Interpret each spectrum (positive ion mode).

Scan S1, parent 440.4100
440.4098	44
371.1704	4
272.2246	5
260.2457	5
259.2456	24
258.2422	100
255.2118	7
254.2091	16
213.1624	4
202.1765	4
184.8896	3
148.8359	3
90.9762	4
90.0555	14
Best ion formula, uncertain: C27H54NO3+. A better scan would help confirm this. Estimated probability 0.75. RT = 579 s.
Peaks:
- 440.4098 = precursor
- 258.2422 = C15H32NO2+ loss of C12H22O
- 254.2091 = C15H28NO2+ loss of C12H26O
- 213.1624 = C16H21+
- 90.0555 = C3H8NO2+

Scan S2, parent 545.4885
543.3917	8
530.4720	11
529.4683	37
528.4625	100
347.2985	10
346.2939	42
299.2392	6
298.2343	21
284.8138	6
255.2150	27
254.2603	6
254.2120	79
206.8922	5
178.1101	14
Neutral losses: NH3 to 528.4625. Formula candidates: C31H65N2O5+ (54% of fragment height). Top candidate: [M+NH4]+ of C31H61NO5. Under C31H65N2O5+: main product ions: 528.4625 C31H62NO5+, 346.2939 C19H40NO4+, 254.2120 C15H28NO2+. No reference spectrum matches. RT = 579 s

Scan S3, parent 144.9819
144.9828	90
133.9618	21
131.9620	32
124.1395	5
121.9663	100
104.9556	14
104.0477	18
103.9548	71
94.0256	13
Reads as inorganic or metal-containing ion. Estimated probability 0.80. RT = 582 s

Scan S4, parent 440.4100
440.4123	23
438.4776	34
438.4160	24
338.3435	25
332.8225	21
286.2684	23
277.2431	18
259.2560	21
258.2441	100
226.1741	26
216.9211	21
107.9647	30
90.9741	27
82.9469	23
Best ion formula, uncertain: C27H54NO3+. Much of the strong signal is not assigned to this ion. RT = 582 s

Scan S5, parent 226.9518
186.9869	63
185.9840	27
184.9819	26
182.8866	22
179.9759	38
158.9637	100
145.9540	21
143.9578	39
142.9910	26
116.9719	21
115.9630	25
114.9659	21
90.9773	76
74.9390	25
Reads as inorganic or metal-containing ion. A better scan would help confirm this. Estimated probability 0.78. RT = 584 s

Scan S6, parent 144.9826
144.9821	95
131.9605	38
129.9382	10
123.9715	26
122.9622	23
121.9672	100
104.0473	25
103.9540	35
Reads as iron adduct ion (FeC3H7NO2+). Estimated probability 0.95. RT = 584 s

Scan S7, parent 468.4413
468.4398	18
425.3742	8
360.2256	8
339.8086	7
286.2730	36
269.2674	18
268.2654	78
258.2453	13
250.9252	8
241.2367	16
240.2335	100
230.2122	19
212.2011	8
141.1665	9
Best ion formula, uncertain: C29H58NO3+. Estimated probability 0.81. RT = 587 s.
Peaks:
- 468.4398 = precursor
- 286.2730 = C17H36NO2+ loss of C12H22O
- 268.2654 = C17H34NO+
- 240.2335 = C15H30NO+
- 230.2122 = C13H28NO2+
- 212.2011 = C13H26NO+

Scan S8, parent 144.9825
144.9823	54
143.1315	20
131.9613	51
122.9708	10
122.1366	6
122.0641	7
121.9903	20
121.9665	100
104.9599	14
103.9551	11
Reads as iron adduct ion (FeC3H7NO2+). A better scan would help confirm this. Estimated probability 0.93. RT = 587 s

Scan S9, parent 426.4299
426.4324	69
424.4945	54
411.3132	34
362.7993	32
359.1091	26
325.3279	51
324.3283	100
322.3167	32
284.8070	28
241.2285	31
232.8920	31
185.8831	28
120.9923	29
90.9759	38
Best ion formula, uncertain: C27H56NO2+. A better scan would help confirm this. Much of the strong signal is not assigned to this ion. RT = 589 s

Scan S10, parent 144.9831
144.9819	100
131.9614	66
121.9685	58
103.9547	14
Reads as inorganic or metal-containing ion. Estimated probability 0.80. RT = 590 s

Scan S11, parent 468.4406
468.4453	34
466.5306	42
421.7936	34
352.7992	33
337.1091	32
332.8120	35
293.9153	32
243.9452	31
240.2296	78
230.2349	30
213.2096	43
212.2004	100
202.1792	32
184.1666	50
Best ion formula, uncertain: C29H58NO3+. Much of the strong signal is not assigned to this ion. RT = 590 s

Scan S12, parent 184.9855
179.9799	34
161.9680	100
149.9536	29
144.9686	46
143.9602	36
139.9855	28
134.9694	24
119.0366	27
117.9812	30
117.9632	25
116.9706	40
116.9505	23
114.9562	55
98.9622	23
Reads as inorganic or metal-containing ion. A better scan would help confirm this. Estimated probability 0.78. RT = 591 s

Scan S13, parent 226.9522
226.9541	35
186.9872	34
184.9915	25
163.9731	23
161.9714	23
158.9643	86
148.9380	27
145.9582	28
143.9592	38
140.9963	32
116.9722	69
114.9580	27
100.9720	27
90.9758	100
Reads as inorganic or metal-containing ion. A better scan would help confirm this. Estimated probability 0.78. RT = 594 s

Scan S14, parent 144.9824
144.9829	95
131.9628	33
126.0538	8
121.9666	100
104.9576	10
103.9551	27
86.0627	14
Reads as iron adduct ion (FeC3H7NO2+). Estimated probability 0.95. RT = 597 s

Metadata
Species named by the depositors: Homo sapiens
Mass spectrometer: maXis
Sample: material: personal beauty product; method: UPLC-Q-TOF maXis positive mode
Data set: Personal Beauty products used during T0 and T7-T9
